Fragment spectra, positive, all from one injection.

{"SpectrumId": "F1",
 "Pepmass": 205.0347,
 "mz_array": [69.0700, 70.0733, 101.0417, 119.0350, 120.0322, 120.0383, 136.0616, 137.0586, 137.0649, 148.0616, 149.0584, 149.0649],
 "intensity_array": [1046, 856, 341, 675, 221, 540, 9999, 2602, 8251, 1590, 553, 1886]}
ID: Small ions: 119.0350 C5H3N4+. tR 0.7 min.

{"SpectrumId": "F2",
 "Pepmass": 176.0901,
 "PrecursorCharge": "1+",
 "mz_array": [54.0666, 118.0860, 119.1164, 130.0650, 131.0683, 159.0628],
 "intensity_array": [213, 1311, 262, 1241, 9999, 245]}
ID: Ion formula probably C10H11N2O+. What was isolated is the M+1 isotope of that ion. tR 0.7 min.

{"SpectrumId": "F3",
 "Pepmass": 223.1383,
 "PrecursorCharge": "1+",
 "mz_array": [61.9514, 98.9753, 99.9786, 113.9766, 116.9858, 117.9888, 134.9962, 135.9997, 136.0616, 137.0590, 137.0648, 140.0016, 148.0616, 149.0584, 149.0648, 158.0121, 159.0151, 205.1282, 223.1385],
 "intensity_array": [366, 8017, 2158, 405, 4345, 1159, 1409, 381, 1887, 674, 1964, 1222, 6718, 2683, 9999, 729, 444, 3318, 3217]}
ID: Losses from the precursor: H2O to 205.1282. tR 0.8 min.

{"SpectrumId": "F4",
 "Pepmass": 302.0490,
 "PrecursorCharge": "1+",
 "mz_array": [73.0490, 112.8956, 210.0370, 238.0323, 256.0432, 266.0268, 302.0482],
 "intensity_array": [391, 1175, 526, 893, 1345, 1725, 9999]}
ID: The ion is C14H9N2O6+. What was isolated is the M+1 isotope of that ion. tR 0.8 min.

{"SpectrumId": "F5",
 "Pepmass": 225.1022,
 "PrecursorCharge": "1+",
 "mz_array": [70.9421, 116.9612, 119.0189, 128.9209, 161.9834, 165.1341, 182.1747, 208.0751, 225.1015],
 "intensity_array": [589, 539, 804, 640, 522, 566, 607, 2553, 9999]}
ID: Ion formula probably C14H13N2O+. tR 1.0 min.

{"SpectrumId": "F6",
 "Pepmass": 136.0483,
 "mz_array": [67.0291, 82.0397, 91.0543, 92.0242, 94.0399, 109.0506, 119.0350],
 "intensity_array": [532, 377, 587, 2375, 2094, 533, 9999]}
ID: The ion is C4H7N3NaO+. This ion alone may not settle the call. tR 1.1 min.

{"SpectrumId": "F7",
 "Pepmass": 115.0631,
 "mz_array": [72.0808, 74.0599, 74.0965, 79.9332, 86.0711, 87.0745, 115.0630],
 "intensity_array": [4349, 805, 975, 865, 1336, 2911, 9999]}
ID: Small ions: 74.0599 C3H8NO+. tR 1.1 min.

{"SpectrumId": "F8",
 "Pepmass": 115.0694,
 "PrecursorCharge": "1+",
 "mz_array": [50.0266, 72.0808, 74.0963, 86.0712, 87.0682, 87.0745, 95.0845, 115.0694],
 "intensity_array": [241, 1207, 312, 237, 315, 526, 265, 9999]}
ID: Losses from the precursor: CO to 87.0745. tR 1.2 min.

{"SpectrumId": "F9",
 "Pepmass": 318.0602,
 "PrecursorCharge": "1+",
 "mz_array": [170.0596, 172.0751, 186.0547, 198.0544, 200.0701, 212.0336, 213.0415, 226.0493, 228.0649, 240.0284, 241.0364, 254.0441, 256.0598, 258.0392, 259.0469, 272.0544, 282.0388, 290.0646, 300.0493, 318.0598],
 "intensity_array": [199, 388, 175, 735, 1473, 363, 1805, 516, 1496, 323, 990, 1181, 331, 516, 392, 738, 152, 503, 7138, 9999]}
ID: Likely formula C15H11NO7 ([M+H]+, ion C15H12NO7+). Confidence 0.84. tR 1.5 min.
Peaks:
  m/z 318.0598 C15H12NO7+ (precursor)
  m/z 300.0493 C15H10NO6+
  m/z 272.0544 C14H10NO5+
  m/z 258.0392 C13H8NO5+
  m/z 256.0598 C14H10NO4+
  m/z 254.0441 C14H8NO4+
  m/z 241.0364 C13H7NO4+•
  m/z 228.0649 C13H10NO3+
  m/z 226.0493 C13H8NO3+
  m/z 213.0415 C12H7NO3+•
  m/z 200.0701 C12H10NO2+
  m/z 198.0544 C12H8NO2+
  m/z 172.0751 C11H10NO+

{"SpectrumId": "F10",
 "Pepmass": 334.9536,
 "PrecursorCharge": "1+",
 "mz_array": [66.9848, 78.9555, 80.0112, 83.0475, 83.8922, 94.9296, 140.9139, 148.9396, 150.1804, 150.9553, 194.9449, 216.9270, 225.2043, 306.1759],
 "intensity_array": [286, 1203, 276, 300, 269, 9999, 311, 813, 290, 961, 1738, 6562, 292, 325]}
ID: Reads as inorganic or metal-containing ion. Confidence 0.80. tR 1.5 min.

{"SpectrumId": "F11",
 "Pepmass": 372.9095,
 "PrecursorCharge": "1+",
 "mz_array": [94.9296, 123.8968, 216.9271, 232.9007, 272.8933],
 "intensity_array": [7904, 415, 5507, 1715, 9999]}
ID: Reads as inorganic or metal-containing ion. Confidence 0.65. tR 1.5 min.

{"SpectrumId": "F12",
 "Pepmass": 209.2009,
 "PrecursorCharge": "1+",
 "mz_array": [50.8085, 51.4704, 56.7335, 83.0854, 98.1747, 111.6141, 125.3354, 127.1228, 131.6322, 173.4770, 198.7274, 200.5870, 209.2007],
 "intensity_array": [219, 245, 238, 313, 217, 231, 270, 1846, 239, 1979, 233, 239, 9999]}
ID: Likely formula C13H24N2 ([M+H]+, ion C13H25N2+). tR 1.5 min.

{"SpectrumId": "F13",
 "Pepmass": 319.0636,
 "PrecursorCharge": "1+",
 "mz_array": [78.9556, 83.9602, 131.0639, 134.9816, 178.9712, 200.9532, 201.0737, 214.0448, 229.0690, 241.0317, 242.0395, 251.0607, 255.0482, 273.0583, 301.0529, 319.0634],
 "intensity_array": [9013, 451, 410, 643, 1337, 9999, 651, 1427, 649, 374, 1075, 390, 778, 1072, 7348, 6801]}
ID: Ion formula probably C15H12NO7+. What was isolated is the M+1 isotope of that ion. tR 1.5 min.

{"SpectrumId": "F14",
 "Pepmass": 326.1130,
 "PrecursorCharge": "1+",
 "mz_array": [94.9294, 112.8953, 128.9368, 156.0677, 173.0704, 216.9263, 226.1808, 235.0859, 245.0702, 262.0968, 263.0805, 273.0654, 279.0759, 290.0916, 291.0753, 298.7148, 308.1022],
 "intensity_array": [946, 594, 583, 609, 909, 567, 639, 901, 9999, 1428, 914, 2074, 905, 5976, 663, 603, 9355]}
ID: Ion formula probably C17H16N3O4+. Confidence 0.79. tR 1.5 min.
Peaks:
  m/z 308.1022 C17H14N3O3+
  m/z 291.0753 C17H11N2O3+
  m/z 290.0916 C17H12N3O2+
  m/z 279.0759 C16H11N2O3+
  m/z 273.0654 C17H9N2O2+
  m/z 263.0805 C16H11N2O2+
  m/z 262.0968 C16H12N3O+
  m/z 245.0702 C16H9N2O+
  m/z 235.0859 C15H11N2O+
  m/z 173.0704 C10H9N2O+

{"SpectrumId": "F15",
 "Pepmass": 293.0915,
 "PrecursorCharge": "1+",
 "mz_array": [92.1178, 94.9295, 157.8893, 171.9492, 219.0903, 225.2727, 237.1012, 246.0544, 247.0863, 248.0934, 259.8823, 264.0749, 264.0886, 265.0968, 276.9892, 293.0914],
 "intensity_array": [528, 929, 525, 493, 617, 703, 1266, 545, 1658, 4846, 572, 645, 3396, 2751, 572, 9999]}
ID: Likely formula C17H12N2O3 ([M+H]+, ion C17H13N2O3+). Confidence 0.78. tR 1.5 min.
Peaks:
  m/z 293.0914 C17H13N2O3+ (precursor)
  m/z 265.0968 C16H13N2O2+
  m/z 264.0886 C16H12N2O2+•
  m/z 248.0934 C16H12N2O+•
  m/z 247.0863 C16H11N2O+
  m/z 237.1012 C15H13N2O+
Chance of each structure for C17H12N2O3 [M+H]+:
  10% OCc1ccc2nc(-c3ccco3)c(-c3ccco3)nc2c1 (in silico)
  90% other

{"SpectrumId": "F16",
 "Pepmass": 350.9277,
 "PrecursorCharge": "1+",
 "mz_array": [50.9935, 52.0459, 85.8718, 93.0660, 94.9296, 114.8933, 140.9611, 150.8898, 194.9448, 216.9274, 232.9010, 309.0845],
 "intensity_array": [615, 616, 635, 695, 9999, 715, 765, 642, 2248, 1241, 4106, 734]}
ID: Reads as inorganic or metal-containing ion. Confidence 0.65. tR 1.5 min.

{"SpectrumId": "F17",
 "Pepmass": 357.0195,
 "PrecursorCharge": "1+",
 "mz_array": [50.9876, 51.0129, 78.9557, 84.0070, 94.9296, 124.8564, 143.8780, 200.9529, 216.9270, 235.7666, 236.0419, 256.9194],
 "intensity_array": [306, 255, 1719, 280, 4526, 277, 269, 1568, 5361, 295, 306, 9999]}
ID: Reads as inorganic or metal-containing ion. Confidence 0.65. tR 1.5 min.

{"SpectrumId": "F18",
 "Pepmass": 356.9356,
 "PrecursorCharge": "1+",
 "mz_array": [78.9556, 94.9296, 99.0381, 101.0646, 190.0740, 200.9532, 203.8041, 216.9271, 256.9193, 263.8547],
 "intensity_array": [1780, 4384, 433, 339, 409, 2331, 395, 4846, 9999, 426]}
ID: Reads as inorganic or metal-containing ion. Confidence 0.80. tR 1.6 min.

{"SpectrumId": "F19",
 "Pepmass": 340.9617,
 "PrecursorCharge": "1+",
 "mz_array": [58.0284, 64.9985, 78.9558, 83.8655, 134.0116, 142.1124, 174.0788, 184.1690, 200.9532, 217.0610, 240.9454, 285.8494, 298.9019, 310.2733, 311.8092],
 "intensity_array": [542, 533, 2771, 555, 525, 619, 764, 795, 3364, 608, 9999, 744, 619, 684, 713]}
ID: Reads as inorganic or metal-containing ion. Confidence 0.80. tR 1.6 min.

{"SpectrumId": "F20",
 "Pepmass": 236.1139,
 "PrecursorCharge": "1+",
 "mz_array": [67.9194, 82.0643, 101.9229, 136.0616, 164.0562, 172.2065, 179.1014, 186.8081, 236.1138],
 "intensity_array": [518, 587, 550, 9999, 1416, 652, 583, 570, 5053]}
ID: Likely formula C10H13N5O2 ([M+H]+, ion C10H14N5O2+). Confidence 0.87. tR 1.6 min.
Peaks:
  m/z 236.1138 C10H14N5O2+ (precursor)
  m/z 164.0562 C6H6N5O+
  m/z 136.0616 C5H6N5+
  m/z 82.0643 C5H8N+
Chance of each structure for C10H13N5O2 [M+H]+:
  34% 2',3'-Dideoxyadenosine, Nc1ncnc2c1ncn2C1CCC(CO)O1
  3% 2',5'-Dideoxyadenosine, CC1OC(n2cnc3c(N)ncnc32)CC1O
  63% other

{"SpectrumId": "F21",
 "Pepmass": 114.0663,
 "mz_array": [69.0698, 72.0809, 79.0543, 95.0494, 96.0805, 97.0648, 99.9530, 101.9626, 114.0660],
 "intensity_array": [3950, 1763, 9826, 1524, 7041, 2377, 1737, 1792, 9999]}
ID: Ion formula probably C4H8N3O+. tR 1.6 min.

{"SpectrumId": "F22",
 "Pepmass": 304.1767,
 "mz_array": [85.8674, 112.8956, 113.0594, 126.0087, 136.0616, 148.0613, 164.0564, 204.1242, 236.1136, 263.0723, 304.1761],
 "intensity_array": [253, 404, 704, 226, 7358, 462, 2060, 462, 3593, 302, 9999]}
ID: Likely formula C15H21N5O2 ([M+H]+, ion C15H22N5O2+). Confidence 0.76. tR 1.8 min.
Peaks:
  m/z 304.1761 C15H22N5O2+ (precursor)
  m/z 236.1136 C10H14N5O2+
  m/z 204.1242 C10H14N5+
  m/z 164.0564 C6H6N5O+
  m/z 148.0613 C6H6N5+
  m/z 136.0616 C5H6N5+
  m/z 113.0594 C6H9O2+
Chance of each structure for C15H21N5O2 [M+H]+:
  20% CC(C)=CCNc1ncnc2c1ncn2C1CCC(CO)O1
  3% CC(C)=CCNc1ncnc2c1ncn2C1OC(C)CC1O (in silico)
  77% other

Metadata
Acquired on: Thermo Fusion
Sample metadata: method: positive ion mode; run type: standard; material: metabolite standards
Title: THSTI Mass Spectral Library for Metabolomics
Keywords: metabolomics, standards
Accession: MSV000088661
